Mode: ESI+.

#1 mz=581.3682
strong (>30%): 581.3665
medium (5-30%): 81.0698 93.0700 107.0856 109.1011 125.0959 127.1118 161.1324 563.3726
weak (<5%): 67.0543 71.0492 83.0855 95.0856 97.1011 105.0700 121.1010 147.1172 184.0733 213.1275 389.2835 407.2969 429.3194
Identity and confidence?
By mass alone: 161.1324 C12H17+, 127.1118 C8H15O+, 125.0959 C8H13O+, 109.1011 C8H13+, 107.0856 C8H11+. No formula scored well. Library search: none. Elutes at 6.7 min.

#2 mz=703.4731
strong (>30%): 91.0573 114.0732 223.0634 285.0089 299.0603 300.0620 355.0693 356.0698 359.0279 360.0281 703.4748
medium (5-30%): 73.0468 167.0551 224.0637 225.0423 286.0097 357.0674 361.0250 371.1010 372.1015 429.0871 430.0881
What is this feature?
Reads as siloxane background ion. (p = 0.95). Elutes at 9.5 min.

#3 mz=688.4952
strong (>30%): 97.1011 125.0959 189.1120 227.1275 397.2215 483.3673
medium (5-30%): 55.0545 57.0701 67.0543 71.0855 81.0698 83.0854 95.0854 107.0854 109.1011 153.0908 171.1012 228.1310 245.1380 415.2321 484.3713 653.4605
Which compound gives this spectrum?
By mass alone: 153.0908 C9H13O2+, 125.0959 C8H13O+, 97.1011 C7H13+, 83.0854 C6H11+, 81.0698 C6H9+. No formula scored well. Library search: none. Elutes at 9.0 min.

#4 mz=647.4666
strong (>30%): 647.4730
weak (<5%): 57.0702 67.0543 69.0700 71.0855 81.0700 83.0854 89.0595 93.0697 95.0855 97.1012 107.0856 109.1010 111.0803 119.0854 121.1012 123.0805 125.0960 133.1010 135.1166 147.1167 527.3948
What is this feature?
By mass alone: 109.1010 C8H13+, 107.0856 C8H11+, 95.0855 C7H11+, 89.0595 C4H9O2+, 81.0700 C6H9+. Commonly read as 89.0595 (polyethylene glycol unit), though other structures fit. No formula scored well. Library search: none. Elutes at 8.4 min.

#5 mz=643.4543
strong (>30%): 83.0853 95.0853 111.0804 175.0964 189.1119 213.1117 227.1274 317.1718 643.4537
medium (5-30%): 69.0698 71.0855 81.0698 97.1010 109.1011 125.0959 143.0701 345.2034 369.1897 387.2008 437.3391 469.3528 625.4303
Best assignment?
By mass alone: 125.0959 C8H13O+, 111.0804 C7H11O+, 109.1011 C8H13+, 95.0853 C7H11+, 83.0853 C6H11+. Tentative formulas, best first: C37H64NaO7+, score 0.17. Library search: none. Elutes at 8.8 min.

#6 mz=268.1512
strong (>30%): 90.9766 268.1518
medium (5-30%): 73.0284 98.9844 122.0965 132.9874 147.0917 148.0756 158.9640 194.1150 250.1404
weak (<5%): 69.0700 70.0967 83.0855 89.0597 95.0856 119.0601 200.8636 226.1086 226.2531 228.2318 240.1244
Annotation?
By mass alone: 95.0856 C7H11+, 73.0284 C3H5O2+. No formula scored well. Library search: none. Elutes at 12.0 min.

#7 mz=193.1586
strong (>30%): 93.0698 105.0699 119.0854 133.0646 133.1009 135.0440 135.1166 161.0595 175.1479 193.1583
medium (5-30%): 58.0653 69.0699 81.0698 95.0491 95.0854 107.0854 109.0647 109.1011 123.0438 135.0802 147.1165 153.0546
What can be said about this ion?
Mass differences fit H2O to 175.1479, C2H6O to 147.1165. The ion is C13H21O+. (p = 1.00). Elutes at 6.4 min.

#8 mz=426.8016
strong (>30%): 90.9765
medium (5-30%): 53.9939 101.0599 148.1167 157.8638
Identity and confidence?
Reads as inorganic or metal-containing ion. (p = 0.65). Elutes at 11.1 min.

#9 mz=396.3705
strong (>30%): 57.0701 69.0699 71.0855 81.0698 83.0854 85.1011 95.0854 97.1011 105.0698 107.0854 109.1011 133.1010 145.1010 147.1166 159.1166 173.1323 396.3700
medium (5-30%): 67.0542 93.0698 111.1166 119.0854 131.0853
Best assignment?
Likely formula C29H50O2 ([M+H-2H2O]+, ion C29H47+). Class: Steroids and steroid derivatives. What was isolated is the M+1 isotope of that ion. (p = 0.73). Elutes at 7.7 min.

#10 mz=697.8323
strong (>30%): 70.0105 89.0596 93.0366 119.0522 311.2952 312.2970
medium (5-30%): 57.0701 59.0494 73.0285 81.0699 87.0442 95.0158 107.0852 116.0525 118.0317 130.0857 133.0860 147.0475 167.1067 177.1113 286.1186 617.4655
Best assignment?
By mass alone: 133.0860 C6H13O3+, 107.0852 C8H11+, 89.0596 C4H9O2+, 87.0442 C4H7O2+, 59.0494 C3H7O+. Commonly read as 133.0860 (polyethylene glycol unit), 89.0596 (polyethylene glycol unit), though other structures fit. No formula scored well. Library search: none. Elutes at 9.7 min.

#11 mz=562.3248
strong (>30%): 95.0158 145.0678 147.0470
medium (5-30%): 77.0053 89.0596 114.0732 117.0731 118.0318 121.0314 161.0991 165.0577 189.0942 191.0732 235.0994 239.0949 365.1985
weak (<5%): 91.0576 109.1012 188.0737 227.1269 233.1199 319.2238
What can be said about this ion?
By mass alone: 89.0596 C4H9O2+. Tentative formulas, best first: C24H52NO11S+, score 0.11. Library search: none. Elutes at 7.5 min.

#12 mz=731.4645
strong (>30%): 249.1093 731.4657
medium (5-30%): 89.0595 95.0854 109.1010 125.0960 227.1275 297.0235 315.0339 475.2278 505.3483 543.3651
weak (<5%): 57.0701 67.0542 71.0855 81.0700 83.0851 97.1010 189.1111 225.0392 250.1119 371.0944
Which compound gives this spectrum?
By mass alone: 125.0960 C8H13O+, 109.1010 C8H13+, 97.1010 C7H13+, 95.0854 C7H11+, 89.0595 C4H9O2+. No formula scored well. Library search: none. Elutes at 9.3 min.

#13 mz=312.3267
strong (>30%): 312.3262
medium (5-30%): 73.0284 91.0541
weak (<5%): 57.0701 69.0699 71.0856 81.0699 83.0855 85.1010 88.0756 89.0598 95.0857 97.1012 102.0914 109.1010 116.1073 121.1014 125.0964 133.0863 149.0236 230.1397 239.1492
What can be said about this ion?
The ion is C20H42NO+. (p = 0.99). Elutes at 9.3 min.

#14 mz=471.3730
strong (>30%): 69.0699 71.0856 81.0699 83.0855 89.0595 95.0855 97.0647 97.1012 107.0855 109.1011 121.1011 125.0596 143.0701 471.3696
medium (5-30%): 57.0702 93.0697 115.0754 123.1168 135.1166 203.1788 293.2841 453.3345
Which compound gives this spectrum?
By mass alone: 143.0701 C7H11O3+, 125.0596 C7H9O2+, 97.0647 C6H9O+, 95.0855 C7H11+, 69.0699 C5H9+. No formula scored well. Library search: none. Elutes at 7.8 min.

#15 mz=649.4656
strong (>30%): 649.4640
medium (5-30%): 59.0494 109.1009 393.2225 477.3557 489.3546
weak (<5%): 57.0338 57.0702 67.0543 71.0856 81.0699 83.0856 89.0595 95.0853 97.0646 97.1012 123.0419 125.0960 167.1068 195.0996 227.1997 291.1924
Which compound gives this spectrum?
Likely formula C36H66O8 ([M+Na]+, ion C36H66NaO8+). (p = 0.96). Elutes at 9.5 min.

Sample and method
Source given for the study: built environment
Mass spectrometer: Q Exactive
Method: C18 positive ESI Q Exactive Plus
Setting: teaching building
Material: metal surface swab
Surface location: door_handle_labOrOffice
Extract: 50% ethanol
Title: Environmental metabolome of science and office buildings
